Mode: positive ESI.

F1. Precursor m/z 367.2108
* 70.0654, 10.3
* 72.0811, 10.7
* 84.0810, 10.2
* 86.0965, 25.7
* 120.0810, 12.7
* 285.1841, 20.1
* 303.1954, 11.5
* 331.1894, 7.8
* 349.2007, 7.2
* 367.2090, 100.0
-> Losses from the precursor: H2O to 349.2007, 2 H2O to 331.1894, CH2O2 + H2O to 303.1954. Small ions: 120.0810 C8H10N+, 86.0965 C5H12N+, 84.0810 C5H10N+, 72.0811 C4H10N+, 70.0654 C4H8N+. Often a marker: 120.0810 (phenylalanine immonium), 86.0965 (leucine or isoleucine immonium), 84.0810 (lysine or pipecolate immonium); isomers are possible. tR 3.0 min.

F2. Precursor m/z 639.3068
* 70.0654, 55.1 = C4H8N+
* 72.0811, 40.4 = C4H10N+
* 84.0445, 11.5 = C4H6NO+
* 86.0965, 100.0 = C5H12N+
* 110.0716, 12.5 = C5H8N3+
* 116.0707, 12.4 = C5H10NO2+
* 120.0809, 33.8 = C8H10N+
* 136.0761, 20.5 = C8H10NO+
* 159.0916, 12.0 = C10H11N2+
* 201.1238, 15.1 = C9H17N2O3+
-> Best ion formula, uncertain: C33H43N4O9+. Another ion of the same compound would help confirm this. Estimated probability 0.63. tR 3.1 min.

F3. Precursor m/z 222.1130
* 82.0653, 44.5 = C5H8N+
* 94.0651, 18.5 = C6H8N+
* 110.0601, 44.5 = C6H8NO+
* 138.0552, 100.0 = C7H8NO2+ (loss of C5H8O)
* 148.1123, 32.3 = C10H14N+ (loss of C2H2O3)
* 155.9748, 35.5
* 177.9568, 22.7
* 194.1176, 73.3 = C11H16NO2+ (loss of CO)
* 200.9725, 28.2
* 222.1123, 20.6 = C12H16NO3+ (precursor)
-> C12H16NO3+; most likely C12H15NO3 as [M+H]+. No structure assigned. Estimated probability 0.73. tR 3.1 min.
Ranked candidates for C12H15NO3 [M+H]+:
- CCC(C)C1C(=O)OCc2ccc(C=O)n21, p=0.42
- Cc1ccc(C=O)n1C1C(=O)OC(C)C1C (in silico), p=0.03
- other, p=0.55

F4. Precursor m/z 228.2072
* 70.0655, 40.6 = C4H8N+
* 72.0811, 53.1 = C4H10N+
* 84.0810, 60.4 = C5H10N+
* 86.0966, 41.0 = C5H12N+
* 147.1171, 100.0
* 156.1382, 32.7 = C9H18NO+ (loss of C3H8N2)
* 165.1274, 59.7
* 175.1120, 29.9
* 183.1493, 28.0 = C10H19N2O+ (loss of C2H7N)
* 201.0664, 70.5
-> Best ion formula, uncertain: C12H26N3O+. The call may need more than this one scan. Estimated probability 0.80. tR 3.0 min.

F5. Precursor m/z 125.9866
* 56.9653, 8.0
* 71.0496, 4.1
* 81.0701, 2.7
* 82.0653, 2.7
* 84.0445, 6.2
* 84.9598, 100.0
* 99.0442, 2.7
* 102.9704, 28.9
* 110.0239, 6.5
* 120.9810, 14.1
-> Likely calcium adduct ion: CaC3H4NO2+. Estimated probability 0.65. tR 3.1 min.

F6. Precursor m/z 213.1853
* 81.0701, 11.2 = C6H9+
* 95.0856, 23.2 = C7H11+
* 99.0805, 23.5 = C6H11O+
* 107.0857, 23.8 = C8H11+
* 111.0806, 14.0 = C7H11O+
* 121.1014, 50.2
* 135.1172, 11.1 = C10H15+ (loss of C3H10O2)
* 177.1641, 100.0 = C13H21+ (loss of 2 H2O)
* 178.1672, 17.9
* 195.1748, 11.4 = C13H23O+ (loss of H2O)
-> C13H25O2+; most likely C13H24O2 as [M+H]+. No structure assigned. Estimated probability 0.87. tR 3.2 min.

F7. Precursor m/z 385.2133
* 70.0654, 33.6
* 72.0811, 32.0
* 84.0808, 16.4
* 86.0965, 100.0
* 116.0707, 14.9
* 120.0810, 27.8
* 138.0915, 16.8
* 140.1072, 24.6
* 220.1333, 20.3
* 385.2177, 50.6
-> Small ions: 120.0810 C8H10N+, 116.0707 C5H10NO2+, 86.0965 C5H12N+, 84.0808 C5H10N+, 72.0811 C4H10N+, 70.0654 C4H8N+. Often a marker: 120.0810 (phenylalanine immonium), 86.0965 (leucine or isoleucine immonium), 84.0808 (lysine or pipecolate immonium); isomers are possible. Candidate ion formulas, none certain: C22H29N2O4+ (93% of fragment height). tR 3.1 min.

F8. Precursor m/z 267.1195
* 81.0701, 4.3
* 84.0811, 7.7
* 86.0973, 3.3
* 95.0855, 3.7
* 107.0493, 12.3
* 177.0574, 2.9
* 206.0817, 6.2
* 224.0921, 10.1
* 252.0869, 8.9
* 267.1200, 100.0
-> Small ions: 95.0855 C7H11+, 81.0701 C6H9+. tR 3.1 min.

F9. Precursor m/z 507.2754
* 70.0655, 42.7 = C4H8N+
* 72.0811, 27.6 = C4H10N+
* 85.0285, 44.9 = C4H5O2+
* 86.0965, 100.0 = C5H12N+
* 120.0811, 39.8 = C8H10N+
* 126.0222, 59.8 = C2H8NO3S+
* 203.1434, 21.8 = C14H19O+
* 221.1538, 30.7 = C14H21O2+
* 382.2589, 37.3 = C21H36NO5+
* 507.2744, 75.5 = C23H43N2O8S+ (precursor)
-> C23H43N2O8S+; most likely C23H42N2O8S as [M+H]+. No structure assigned. A better scan would help confirm this. Estimated probability 0.72. tR 3.2 min.

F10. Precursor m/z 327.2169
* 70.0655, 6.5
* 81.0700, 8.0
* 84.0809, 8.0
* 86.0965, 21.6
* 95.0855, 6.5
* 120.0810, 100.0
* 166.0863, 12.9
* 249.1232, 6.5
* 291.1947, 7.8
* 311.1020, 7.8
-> Small ions: 120.0810 C8H10N+, 95.0855 C7H11+, 86.0965 C5H12N+, 84.0809 C5H10N+, 81.0700 C6H9+, 70.0655 C4H8N+. Often a marker: 120.0810 (phenylalanine immonium), 86.0965 (leucine or isoleucine immonium); isomers are possible. tR 3.1 min.

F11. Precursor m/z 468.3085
* 70.0654, 8.0 = C4H8N+
* 84.0808, 6.0 = C5H10N+
* 86.0965, 19.5 = C5H12N+
* 95.0604, 6.4 = C5H7N2+
* 110.0714, 75.8 = C5H8N3+
* 120.0810, 6.6 = C8H10N+
* 156.0769, 85.9 = C6H10N3O2+
* 180.1020, 8.0 = C10H14NO2+
* 422.3013, 12.8 = C23H40N3O4+ (loss of CH2O2)
* 468.3075, 100.0 = C24H42N3O6+ (precursor)
-> C24H42N3O6+; most likely C24H41N3O6 as [M+H]+. No structure assigned. Estimated probability 0.89. tR 3.3 min.

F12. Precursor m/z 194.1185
* 79.0544, 8.3 = C6H7+
* 81.0700, 10.9 = C6H9+
* 82.0653, 8.8 = C5H8N+
* 93.0699, 10.4 = C7H9+
* 135.0442, 31.3 = C8H7O2+ (loss of C3H9N)
* 135.1169, 11.1 = C10H15+ (loss of CHNO2)
* 138.0552, 30.7 = C7H8NO2+ (loss of C4H8)
* 148.1140, 9.7
* 177.0572, 8.7
* 194.1178, 100.0 = C11H16NO2+ (precursor)
-> Best ion formula, uncertain: C11H16NO2+. Possibly formed in the source. Estimated probability 0.80. tR 3.1 min.

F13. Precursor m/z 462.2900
* 56.0500, 9.4 = C3H6N+
* 86.0965, 15.8 = C5H12N+
* 102.0551, 5.5 = C4H8NO2+
* 104.0529, 42.8 = C4H10NS+
* 120.0810, 7.4 = C8H10N+
* 125.0963, 6.1 = C8H13O+
* 133.0321, 43.3 = C5H9O2S+
* 150.0585, 100.0 = C5H12NO2S+
* 151.0621, 6.0
* 189.1123, 5.0 = C9H17O4+
-> Best ion formula, uncertain: C23H44NO6S+. Estimated probability 0.72. tR 3.0 min.

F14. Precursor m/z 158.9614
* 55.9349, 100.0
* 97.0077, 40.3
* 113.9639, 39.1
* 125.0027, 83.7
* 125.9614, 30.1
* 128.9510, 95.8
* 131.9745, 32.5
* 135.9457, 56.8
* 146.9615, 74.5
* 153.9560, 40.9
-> Likely inorganic or metal-containing ion. Estimated probability 0.80. tR 3.1 min.

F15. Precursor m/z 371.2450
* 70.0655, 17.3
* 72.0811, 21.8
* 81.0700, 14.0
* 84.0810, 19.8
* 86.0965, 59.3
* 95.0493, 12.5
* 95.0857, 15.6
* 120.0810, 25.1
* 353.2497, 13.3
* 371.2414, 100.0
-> Small ions: 120.0810 C8H10N+, 95.0857 C7H11+, 86.0965 C5H12N+, 84.0810 C5H10N+, 81.0700 C6H9+, 72.0811 C4H10N+, 70.0655 C4H8N+. Often a marker: 120.0810 (phenylalanine immonium), 86.0965 (leucine or isoleucine immonium), 84.0810 (lysine or pipecolate immonium); isomers are possible. tR 3.1 min.

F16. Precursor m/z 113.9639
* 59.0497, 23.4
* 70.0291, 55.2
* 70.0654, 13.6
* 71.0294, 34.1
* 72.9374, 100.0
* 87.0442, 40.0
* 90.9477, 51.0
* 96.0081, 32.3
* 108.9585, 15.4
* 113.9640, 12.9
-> Likely iron adduct ion: FeC2H4NO+. Estimated probability 0.97. tR 3.1 min.

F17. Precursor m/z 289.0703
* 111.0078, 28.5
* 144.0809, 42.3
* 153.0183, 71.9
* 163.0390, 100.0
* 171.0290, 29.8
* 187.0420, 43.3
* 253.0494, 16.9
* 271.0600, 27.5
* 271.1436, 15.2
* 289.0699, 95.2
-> Losses from the precursor: H2O to 271.0600, 2 H2O to 253.0494. Small ions: 111.0078 C5H3O3+. tR 3.2 min.

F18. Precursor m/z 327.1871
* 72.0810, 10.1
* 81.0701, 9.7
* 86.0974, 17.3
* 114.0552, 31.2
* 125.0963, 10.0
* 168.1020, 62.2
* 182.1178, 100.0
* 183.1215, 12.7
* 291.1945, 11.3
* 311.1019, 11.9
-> Small ions: 114.0552 C5H8NO2+, 86.0974 C5H12N+, 81.0701 C6H9+, 72.0810 C4H10N+. Often a marker: 86.0974 (leucine or isoleucine immonium); isomers are possible. tR 3.2 min.

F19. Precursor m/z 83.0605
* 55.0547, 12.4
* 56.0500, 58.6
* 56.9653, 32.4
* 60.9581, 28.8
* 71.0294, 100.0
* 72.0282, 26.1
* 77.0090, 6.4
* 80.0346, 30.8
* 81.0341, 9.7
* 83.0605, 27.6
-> The ion is C4H7N2+. A better scan would help confirm this. Some main peaks are unassigned, so the spectrum may be mixed. tR 3.0 min.

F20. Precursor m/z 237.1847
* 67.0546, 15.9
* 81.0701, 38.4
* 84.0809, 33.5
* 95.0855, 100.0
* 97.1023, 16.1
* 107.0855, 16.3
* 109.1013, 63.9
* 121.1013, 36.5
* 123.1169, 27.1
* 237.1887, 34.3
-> Small ions: 123.1169 C9H15+, 121.1013 C9H13+, 109.1013 C8H13+, 107.0855 C8H11+, 97.1023 C7H13+, 95.0855 C7H11+, 81.0701 C6H9+, 67.0546 C5H7+. tR 3.0 min.

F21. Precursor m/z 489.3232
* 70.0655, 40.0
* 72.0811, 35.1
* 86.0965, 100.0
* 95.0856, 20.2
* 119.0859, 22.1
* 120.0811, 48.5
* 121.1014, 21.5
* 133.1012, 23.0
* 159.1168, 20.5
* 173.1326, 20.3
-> Small ions: 173.1326 C13H17+, 159.1168 C12H15+, 133.1012 C10H13+, 121.1014 C9H13+, 120.0811 C8H10N+, 119.0859 C9H11+, 95.0856 C7H11+, 86.0965 C5H12N+, 72.0811 C4H10N+, 70.0655 C4H8N+. Often a marker: 120.0811 (phenylalanine immonium), 86.0965 (leucine or isoleucine immonium), 70.0655 (proline immonium); isomers are possible. tR 3.3 min.

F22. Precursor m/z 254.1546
* 95.0856, 2.7 = C7H11+
* 109.1013, 2.3 = C8H13+
* 137.0963, 2.4 = C9H13O+
* 179.1068, 8.2
* 207.1745, 3.3
* 219.1415, 2.7
* 235.1728, 3.2
* 239.1303, 27.7
* 240.1339, 6.0
* 254.1537, 100.0 = C17H20NO+ (precursor)
-> Best ion formula, uncertain: C17H20NO+. Estimated probability 0.74. tR 3.2 min.

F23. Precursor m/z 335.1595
* 84.0809, 10.8 = C5H10N+
* 86.0965, 22.4 = C5H12N+
* 243.1125, 16.0 = C14H15N2O2+ (loss of C3H8O3)
* 257.1281, 100.0 = C15H17N2O2+ (loss of C2H6O3)
* 258.1316, 16.4
* 285.1228, 80.5 = C16H17N2O3+ (loss of CH6O2)
* 286.1262, 17.5
* 303.1332, 66.7 = C16H19N2O4+ (loss of CH4O)
* 304.1365, 14.6
* 318.2429, 11.5
-> Best ion formula, uncertain: C17H23N2O5+. Estimated probability 0.67. tR 3.1 min.

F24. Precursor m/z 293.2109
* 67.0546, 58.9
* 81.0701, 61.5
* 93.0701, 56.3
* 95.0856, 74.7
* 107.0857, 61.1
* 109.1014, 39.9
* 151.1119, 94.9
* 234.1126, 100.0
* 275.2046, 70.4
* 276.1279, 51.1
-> Small ions: 109.1014 C8H13+, 107.0857 C8H11+, 95.0856 C7H11+, 93.0701 C7H9+, 81.0701 C6H9+, 67.0546 C5H7+. tR 3.2 min.

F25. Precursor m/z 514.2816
* 70.0654, 27.5 = C4H8N+
* 72.0810, 25.7 = C4H10N+
* 84.0809, 14.6 = C5H10N+
* 86.0965, 100.0 = C5H12N+
* 120.0810, 34.3 = C8H10N+
* 126.0221, 15.8 = C2H8NO3S+
* 129.1024, 10.1
* 136.0776, 9.0
* 162.0913, 14.3 = C10H12NO+
* 188.0709, 7.2 = C11H10NO2+
-> C26H44NO7S+; most likely C26H43NO7S as [M+H]+. No structure assigned. Likely class: Steroids and steroid derivatives. A better scan would help confirm this. Estimated probability 0.86. tR 3.1 min.
Ranked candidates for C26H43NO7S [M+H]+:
- 7-oxo-taurodeoxycholate, CC(CCC(=O)NCCS(=O)(=O)O)C1CCC2C3C(=O)CC4CC(O)CCC4(C)C3CC(O)C12C, p=0.16
- CC(CCC(=O)NCCS(=O)(=O)O)C1CCC2C3C(=O)C(O)C4CC(O)CCC4(C)C3CCC12C (in silico), p=0.03
- CC(CCC(=O)NCCS(=O)(=O)O)C1CC(O)C2=C3CCC4CC(O)CCC4(C)C3CC(O)C21C (in silico), p=0.03
- other, p=0.78

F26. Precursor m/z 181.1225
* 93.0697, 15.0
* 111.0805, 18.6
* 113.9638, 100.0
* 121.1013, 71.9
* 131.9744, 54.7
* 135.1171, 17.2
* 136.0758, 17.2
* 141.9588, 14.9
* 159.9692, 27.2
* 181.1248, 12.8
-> C11H17O2+; most likely C11H16O2 as [M+H]+. No structure assigned. Some main peaks are unassigned, so the spectrum may be mixed. tR 3.1 min.

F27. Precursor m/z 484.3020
* 70.0654, 28.7 = C4H8N+
* 72.0811, 18.0 = C4H10N+
* 84.0808, 11.6 = C5H10N+
* 86.0965, 79.6 = C5H12N+
* 110.0714, 49.4 = C5H8N3+
* 120.0809, 23.8 = C8H10N+
* 133.0609, 13.9 = C4H9N2O3+
* 156.0767, 42.2 = C6H10N3O2+
* 388.2851, 24.4
* 484.3020, 100.0 = C24H42N3O7+ (precursor)
-> C24H42N3O7+; most likely C24H41N3O7 as [M+H]+. No structure assigned. A better scan would help confirm this. Estimated probability 0.77. tR 3.2 min.

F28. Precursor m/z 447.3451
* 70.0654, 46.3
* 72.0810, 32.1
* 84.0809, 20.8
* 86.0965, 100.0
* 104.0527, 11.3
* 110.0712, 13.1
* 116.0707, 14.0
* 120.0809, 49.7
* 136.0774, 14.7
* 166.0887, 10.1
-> Small ions: 120.0809 C8H10N+, 116.0707 C5H10NO2+, 86.0965 C5H12N+, 84.0809 C5H10N+, 72.0810 C4H10N+, 70.0654 C4H8N+. Often a marker: 120.0809 (phenylalanine immonium), 86.0965 (leucine or isoleucine immonium), 84.0809 (lysine or pipecolate immonium); isomers are possible. tR 3.2 min.

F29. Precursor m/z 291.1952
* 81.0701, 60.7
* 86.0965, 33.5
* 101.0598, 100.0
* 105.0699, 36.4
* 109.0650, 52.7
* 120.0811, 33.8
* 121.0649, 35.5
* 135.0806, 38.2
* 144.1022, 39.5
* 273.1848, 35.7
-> Losses from the precursor: H2O to 273.1848. Small ions: 105.0699 C8H9+, 86.0965 C5H12N+, 81.0701 C6H9+. Often a marker: 86.0965 (leucine or isoleucine immonium); isomers are possible. tR 3.0 min.

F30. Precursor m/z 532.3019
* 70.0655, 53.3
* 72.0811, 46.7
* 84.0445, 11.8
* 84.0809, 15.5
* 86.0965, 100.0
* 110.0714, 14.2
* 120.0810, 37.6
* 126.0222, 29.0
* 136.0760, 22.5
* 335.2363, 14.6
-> Small ions: 120.0810 C8H10N+, 86.0965 C5H12N+, 84.0809 C5H10N+, 84.0445 C4H6NO+, 72.0811 C4H10N+, 70.0655 C4H8N+. Often a marker: 120.0810 (phenylalanine immonium), 86.0965 (leucine or isoleucine immonium), 84.0809 (lysine or pipecolate immonium); isomers are possible. Candidate ion formulas, none certain: C28H42N3O7+ (93% of fragment height). tR 3.0 min.

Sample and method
Source: Mus musculus
Mass spectrometer: Q-Exactive
Preparation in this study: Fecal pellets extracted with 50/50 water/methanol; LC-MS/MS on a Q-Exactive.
Run details: extract: 50/50 water/methanol; dose: 8 weeks; cage: 3; treatment: room air control; genotype: LDLR knockout; material: feces; medium: high-fat diet; time: collection 1; latitude and longitude as deposited: 32.84 N, 117.26 W; setting: On counter
Project: Mouse Fecal Metabolites
